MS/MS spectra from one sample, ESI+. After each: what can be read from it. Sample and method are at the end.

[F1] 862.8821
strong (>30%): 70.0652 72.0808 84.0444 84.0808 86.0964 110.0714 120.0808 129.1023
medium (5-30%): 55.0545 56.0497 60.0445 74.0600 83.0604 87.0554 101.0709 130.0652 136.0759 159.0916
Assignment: Low-mass fragments fit 159.0916 C10H11N2+, 136.0759 C8H10NO+, 130.0652 C9H8N+, 110.0714 C5H8N3+, 101.0709 C4H9N2O+, 87.0554 C3H7N2O+, 86.0964 C5H12N+, 84.0808 C5H10N+, 84.0444 C4H6NO+, 83.0604 C4H7N2+, 74.0600 C3H8NO+, 72.0808 C4H10N+, 70.0652 C4H8N+, 60.0445 C2H6NO+, 56.0497 C3H6N+, 55.0545 C4H7+. Commonly read as 136.0759 (tyrosine immonium), 110.0714 (histidine immonium), 86.0964 (leucine or isoleucine immonium), though other structures fit. Eluted at 294 s.

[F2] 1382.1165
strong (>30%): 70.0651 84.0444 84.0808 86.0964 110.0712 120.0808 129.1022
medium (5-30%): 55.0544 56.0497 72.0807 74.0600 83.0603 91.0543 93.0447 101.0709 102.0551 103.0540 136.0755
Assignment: Low-mass fragments fit 136.0755 C8H10NO+, 110.0712 C5H8N3+, 103.0540 C8H7+, 102.0551 C4H8NO2+, 101.0709 C4H9N2O+, 93.0447 C5H5N2+, 91.0543 C7H7+, 86.0964 C5H12N+, 84.0808 C5H10N+, 84.0444 C4H6NO+, 83.0603 C4H7N2+, 74.0600 C3H8NO+, 72.0807 C4H10N+, 70.0651 C4H8N+, 56.0497 C3H6N+, 55.0544 C4H7+. Commonly read as 136.0755 (tyrosine immonium), 110.0712 (histidine immonium), 86.0964 (leucine or isoleucine immonium), though other structures fit. Eluted at 294 s.

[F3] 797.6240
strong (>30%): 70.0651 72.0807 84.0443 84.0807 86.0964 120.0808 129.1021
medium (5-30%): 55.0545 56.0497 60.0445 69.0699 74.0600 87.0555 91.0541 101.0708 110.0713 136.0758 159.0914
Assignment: Low-mass fragments fit 159.0914 C10H11N2+, 136.0758 C8H10NO+, 110.0713 C5H8N3+, 101.0708 C4H9N2O+, 91.0541 C7H7+, 87.0555 C3H7N2O+, 86.0964 C5H12N+, 84.0807 C5H10N+, 84.0443 C4H6NO+, 74.0600 C3H8NO+, 72.0807 C4H10N+, 70.0651 C4H8N+, 69.0699 C5H9+, 60.0445 C2H6NO+, 56.0497 C3H6N+, 55.0545 C4H7+. Commonly read as 136.0758 (tyrosine immonium), 110.0713 (histidine immonium), 86.0964 (leucine or isoleucine immonium), though other structures fit. Eluted at 294 s.

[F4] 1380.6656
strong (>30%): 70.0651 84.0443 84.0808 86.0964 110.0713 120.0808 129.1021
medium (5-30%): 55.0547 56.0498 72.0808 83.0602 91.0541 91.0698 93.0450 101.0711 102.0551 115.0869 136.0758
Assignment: Low-mass fragments fit 136.0758 C8H10NO+, 115.0869 C5H11N2O+, 110.0713 C5H8N3+, 102.0551 C4H8NO2+, 101.0711 C4H9N2O+, 93.0450 C5H5N2+, 91.0541 C7H7+, 86.0964 C5H12N+, 84.0808 C5H10N+, 84.0443 C4H6NO+, 83.0602 C4H7N2+, 72.0808 C4H10N+, 70.0651 C4H8N+, 56.0498 C3H6N+, 55.0547 C4H7+. Commonly read as 136.0758 (tyrosine immonium), 110.0713 (histidine immonium), 86.0964 (leucine or isoleucine immonium), though other structures fit. Eluted at 296 s.

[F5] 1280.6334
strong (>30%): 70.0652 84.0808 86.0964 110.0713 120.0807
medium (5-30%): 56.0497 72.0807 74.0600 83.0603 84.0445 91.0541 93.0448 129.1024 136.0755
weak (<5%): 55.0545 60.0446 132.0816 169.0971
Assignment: Low-mass fragments fit 136.0755 C8H10NO+, 110.0713 C5H8N3+, 93.0448 C5H5N2+, 91.0541 C7H7+, 86.0964 C5H12N+, 84.0808 C5H10N+, 84.0445 C4H6NO+, 83.0603 C4H7N2+, 74.0600 C3H8NO+, 72.0807 C4H10N+, 70.0652 C4H8N+, 56.0497 C3H6N+. Commonly read as 110.0713 (histidine immonium), 86.0964 (leucine or isoleucine immonium), 84.0808 (lysine or pipecolate immonium), though other structures fit. Eluted at 297 s.

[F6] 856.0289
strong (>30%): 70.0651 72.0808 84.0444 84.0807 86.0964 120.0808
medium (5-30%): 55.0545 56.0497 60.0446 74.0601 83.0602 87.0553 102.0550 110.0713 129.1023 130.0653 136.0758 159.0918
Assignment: Low-mass fragments fit 159.0918 C10H11N2+, 136.0758 C8H10NO+, 130.0653 C9H8N+, 110.0713 C5H8N3+, 102.0550 C4H8NO2+, 87.0553 C3H7N2O+, 86.0964 C5H12N+, 84.0807 C5H10N+, 84.0444 C4H6NO+, 83.0602 C4H7N2+, 74.0601 C3H8NO+, 72.0808 C4H10N+, 70.0651 C4H8N+, 60.0446 C2H6NO+, 56.0497 C3H6N+, 55.0545 C4H7+. Commonly read as 136.0758 (tyrosine immonium), 110.0713 (histidine immonium), 86.0964 (leucine or isoleucine immonium), though other structures fit. Eluted at 298 s.

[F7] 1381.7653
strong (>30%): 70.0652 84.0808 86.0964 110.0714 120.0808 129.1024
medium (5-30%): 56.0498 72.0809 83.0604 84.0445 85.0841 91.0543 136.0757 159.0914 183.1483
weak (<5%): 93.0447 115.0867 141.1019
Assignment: Low-mass fragments fit 159.0914 C10H11N2+, 136.0757 C8H10NO+, 110.0714 C5H8N3+, 91.0543 C7H7+, 86.0964 C5H12N+, 84.0808 C5H10N+, 84.0445 C4H6NO+, 83.0604 C4H7N2+, 72.0809 C4H10N+, 70.0652 C4H8N+, 56.0498 C3H6N+. Commonly read as 136.0757 (tyrosine immonium), 110.0714 (histidine immonium), 86.0964 (leucine or isoleucine immonium), though other structures fit. Eluted at 299 s.

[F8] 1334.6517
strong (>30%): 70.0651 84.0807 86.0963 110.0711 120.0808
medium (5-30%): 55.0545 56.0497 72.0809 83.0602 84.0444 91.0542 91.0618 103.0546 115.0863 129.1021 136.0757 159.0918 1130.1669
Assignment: Low-mass fragments fit 159.0918 C10H11N2+, 136.0757 C8H10NO+, 115.0863 C5H11N2O+, 110.0711 C5H8N3+, 103.0546 C8H7+, 91.0542 C7H7+, 86.0963 C5H12N+, 84.0807 C5H10N+, 84.0444 C4H6NO+, 83.0602 C4H7N2+, 72.0809 C4H10N+, 70.0651 C4H8N+, 56.0497 C3H6N+, 55.0545 C4H7+. Commonly read as 136.0757 (tyrosine immonium), 110.0711 (histidine immonium), 86.0963 (leucine or isoleucine immonium), though other structures fit. Eluted at 300 s.

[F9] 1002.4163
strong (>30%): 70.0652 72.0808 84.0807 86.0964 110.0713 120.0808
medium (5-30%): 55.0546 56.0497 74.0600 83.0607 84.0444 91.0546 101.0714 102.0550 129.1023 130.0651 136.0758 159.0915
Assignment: Low-mass fragments fit 159.0915 C10H11N2+, 136.0758 C8H10NO+, 130.0651 C9H8N+, 110.0713 C5H8N3+, 102.0550 C4H8NO2+, 101.0714 C4H9N2O+, 91.0546 C7H7+, 86.0964 C5H12N+, 84.0807 C5H10N+, 84.0444 C4H6NO+, 83.0607 C4H7N2+, 74.0600 C3H8NO+, 72.0808 C4H10N+, 70.0652 C4H8N+, 56.0497 C3H6N+, 55.0546 C4H7+. Commonly read as 136.0758 (tyrosine immonium), 110.0713 (histidine immonium), 86.0964 (leucine or isoleucine immonium), though other structures fit. Eluted at 300 s.

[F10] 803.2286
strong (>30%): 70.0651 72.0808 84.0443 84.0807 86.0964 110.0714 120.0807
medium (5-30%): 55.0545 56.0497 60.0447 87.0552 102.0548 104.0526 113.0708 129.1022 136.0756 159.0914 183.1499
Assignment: Low-mass fragments fit 159.0914 C10H11N2+, 136.0756 C8H10NO+, 113.0708 C5H9N2O+, 110.0714 C5H8N3+, 102.0548 C4H8NO2+, 87.0552 C3H7N2O+, 86.0964 C5H12N+, 84.0807 C5H10N+, 84.0443 C4H6NO+, 72.0808 C4H10N+, 70.0651 C4H8N+, 60.0447 C2H6NO+, 56.0497 C3H6N+, 55.0545 C4H7+. Commonly read as 136.0756 (tyrosine immonium), 110.0714 (histidine immonium), 86.0964 (leucine or isoleucine immonium), though other structures fit. Eluted at 301 s.

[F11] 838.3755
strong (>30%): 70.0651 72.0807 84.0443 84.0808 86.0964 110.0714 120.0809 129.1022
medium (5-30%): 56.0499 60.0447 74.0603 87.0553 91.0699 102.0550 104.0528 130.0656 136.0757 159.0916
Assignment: Low-mass fragments fit 159.0916 C10H11N2+, 136.0757 C8H10NO+, 130.0656 C9H8N+, 110.0714 C5H8N3+, 102.0550 C4H8NO2+, 87.0553 C3H7N2O+, 86.0964 C5H12N+, 84.0808 C5H10N+, 84.0443 C4H6NO+, 74.0603 C3H8NO+, 72.0807 C4H10N+, 70.0651 C4H8N+, 60.0447 C2H6NO+, 56.0499 C3H6N+. Commonly read as 136.0757 (tyrosine immonium), 110.0714 (histidine immonium), 86.0964 (leucine or isoleucine immonium), though other structures fit. Eluted at 301 s.

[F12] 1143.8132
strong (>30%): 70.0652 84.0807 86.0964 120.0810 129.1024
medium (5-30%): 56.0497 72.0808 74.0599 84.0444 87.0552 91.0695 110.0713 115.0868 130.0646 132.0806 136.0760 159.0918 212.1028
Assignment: Low-mass fragments fit 159.0918 C10H11N2+, 136.0760 C8H10NO+, 132.0806 C9H10N+, 130.0646 C9H8N+, 115.0868 C5H11N2O+, 110.0713 C5H8N3+, 87.0552 C3H7N2O+, 86.0964 C5H12N+, 84.0807 C5H10N+, 84.0444 C4H6NO+, 74.0599 C3H8NO+, 72.0808 C4H10N+, 70.0652 C4H8N+, 56.0497 C3H6N+. Commonly read as 136.0760 (tyrosine immonium), 110.0713 (histidine immonium), 86.0964 (leucine or isoleucine immonium), though other structures fit. Eluted at 301 s.

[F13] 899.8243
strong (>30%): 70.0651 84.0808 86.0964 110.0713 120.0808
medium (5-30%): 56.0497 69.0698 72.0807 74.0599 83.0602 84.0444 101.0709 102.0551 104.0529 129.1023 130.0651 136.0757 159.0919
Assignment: Low-mass fragments fit 159.0919 C10H11N2+, 136.0757 C8H10NO+, 130.0651 C9H8N+, 110.0713 C5H8N3+, 102.0551 C4H8NO2+, 101.0709 C4H9N2O+, 86.0964 C5H12N+, 84.0808 C5H10N+, 84.0444 C4H6NO+, 83.0602 C4H7N2+, 74.0599 C3H8NO+, 72.0807 C4H10N+, 70.0651 C4H8N+, 69.0698 C5H9+, 56.0497 C3H6N+. Commonly read as 136.0757 (tyrosine immonium), 110.0713 (histidine immonium), 86.0964 (leucine or isoleucine immonium), though other structures fit. Eluted at 302 s.

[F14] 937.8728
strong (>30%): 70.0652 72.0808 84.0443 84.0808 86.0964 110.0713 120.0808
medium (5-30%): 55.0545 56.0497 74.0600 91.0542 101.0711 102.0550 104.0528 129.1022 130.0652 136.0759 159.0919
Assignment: Low-mass fragments fit 159.0919 C10H11N2+, 136.0759 C8H10NO+, 130.0652 C9H8N+, 110.0713 C5H8N3+, 102.0550 C4H8NO2+, 101.0711 C4H9N2O+, 91.0542 C7H7+, 86.0964 C5H12N+, 84.0808 C5H10N+, 84.0443 C4H6NO+, 74.0600 C3H8NO+, 72.0808 C4H10N+, 70.0652 C4H8N+, 56.0497 C3H6N+, 55.0545 C4H7+. Commonly read as 136.0759 (tyrosine immonium), 110.0713 (histidine immonium), 86.0964 (leucine or isoleucine immonium), though other structures fit. Eluted at 303 s.

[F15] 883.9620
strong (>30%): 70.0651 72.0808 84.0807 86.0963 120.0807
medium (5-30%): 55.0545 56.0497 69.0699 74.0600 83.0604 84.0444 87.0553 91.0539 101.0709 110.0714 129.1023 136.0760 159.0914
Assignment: Low-mass fragments fit 159.0914 C10H11N2+, 136.0760 C8H10NO+, 110.0714 C5H8N3+, 101.0709 C4H9N2O+, 91.0539 C7H7+, 87.0553 C3H7N2O+, 86.0963 C5H12N+, 84.0807 C5H10N+, 84.0444 C4H6NO+, 83.0604 C4H7N2+, 74.0600 C3H8NO+, 72.0808 C4H10N+, 70.0651 C4H8N+, 69.0699 C5H9+, 56.0497 C3H6N+, 55.0545 C4H7+. Commonly read as 136.0760 (tyrosine immonium), 110.0714 (histidine immonium), 86.0963 (leucine or isoleucine immonium), though other structures fit. Eluted at 304 s.

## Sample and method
Sample origin: Mus musculus
Mass spectrometer: Q Exactive
This injection: material: liver; extract: 70% methanol
Study: BAAT knockout mouse metabolome
MassIVE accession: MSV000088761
